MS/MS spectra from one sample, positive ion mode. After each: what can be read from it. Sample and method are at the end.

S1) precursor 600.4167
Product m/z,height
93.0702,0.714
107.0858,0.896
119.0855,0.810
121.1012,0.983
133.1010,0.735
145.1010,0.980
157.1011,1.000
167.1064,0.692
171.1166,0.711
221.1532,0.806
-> Low-mass fragments fit 171.1166 C13H15+, 157.1011 C12H13+, 145.1010 C11H13+, 133.1010 C10H13+, 121.1012 C9H13+, 119.0855 C9H11+, 107.0858 C8H11+, 93.0702 C7H9+. RT = 35.5 min

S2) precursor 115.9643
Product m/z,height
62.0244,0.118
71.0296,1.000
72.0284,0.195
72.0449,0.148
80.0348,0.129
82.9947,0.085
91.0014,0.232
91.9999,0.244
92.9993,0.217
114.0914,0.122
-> Unassigned. RT = 35.6 min

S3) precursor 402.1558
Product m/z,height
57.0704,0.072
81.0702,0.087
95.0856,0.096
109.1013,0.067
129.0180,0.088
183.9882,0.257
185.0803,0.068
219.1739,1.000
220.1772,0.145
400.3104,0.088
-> Low-mass fragments fit 109.1013 C8H13+, 95.0856 C7H11+, 81.0702 C6H9+, 57.0704 C4H9+. RT = 35.6 min

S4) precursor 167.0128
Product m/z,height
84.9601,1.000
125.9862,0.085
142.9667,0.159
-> Reads as inorganic or metal-containing ion. RT = 35.6 min

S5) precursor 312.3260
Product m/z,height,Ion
57.0706,0.224,C4H9+
69.0705,0.140,C5H9+
71.0861,0.176,C5H11+
83.0860,0.161,C6H11+
95.0858,0.100,C7H11+
97.1015,0.125,C7H13+
157.0647,0.116,
249.9169,0.115,
267.9278,0.152,
312.3251,1.000,precursor
-> Likely formula C20H41NO ([M+H]+, ion C20H42NO+). RT = 35.6 min

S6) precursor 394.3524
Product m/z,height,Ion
57.0706,0.127,C4H9+
71.0861,0.133,C5H11+
89.0601,1.000,
95.0858,0.100,C7H11+
107.0704,0.101,C4H11O3+
133.0859,0.515,
149.0232,0.090,
151.0962,0.085,C6H15O4+
155.0102,0.283,
195.1226,0.404,C8H19O5+ loss of C13H29N
-> Tentative composition C21H48NO5+. RT = 35.6 min.
Candidates for C21H44O5 [M+NH4]+, with the chance of each: 2-[2-[2-(2-tridecoxyethoxy)ethoxy]ethoxy]ethanol, CCCCCCCCCCCCCOCCOCCOCCOCCO: 0.14; 2-[2-[2-(2-tridecan-7-yloxyethoxy)ethoxy]ethoxy]ethanol, CCCCCCC(CCCCCC)OCCOCCOCCOCCO: 0.04; CCCCCCCCCCCC(C)OCCOCCOCCOCCO (in silico): 0.04; other: 0.78

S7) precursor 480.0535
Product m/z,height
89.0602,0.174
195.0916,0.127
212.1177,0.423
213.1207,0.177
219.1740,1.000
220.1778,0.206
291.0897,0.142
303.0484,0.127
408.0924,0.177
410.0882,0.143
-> Low-mass fragments fit 89.0602 C4H9O2+. RT = 35.6 min

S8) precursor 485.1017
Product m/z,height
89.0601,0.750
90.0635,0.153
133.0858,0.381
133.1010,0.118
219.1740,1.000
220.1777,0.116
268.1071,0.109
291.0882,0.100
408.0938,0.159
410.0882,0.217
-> Low-mass fragments fit 133.1010 C10H13+, 133.0858 C6H13O3+, 89.0601 C4H9O2+. RT = 35.6 min

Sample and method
Organism or sample type: Nelumbo nucifera
Instrument: Q Exactive
Study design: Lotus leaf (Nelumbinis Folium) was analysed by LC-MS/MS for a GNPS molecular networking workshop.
This injection: method: Q Exactive; material: leaf
Study: Workshop molecular network
Tags: Lotus leaf (Nelumbinis Folium), GNPS
MassIVE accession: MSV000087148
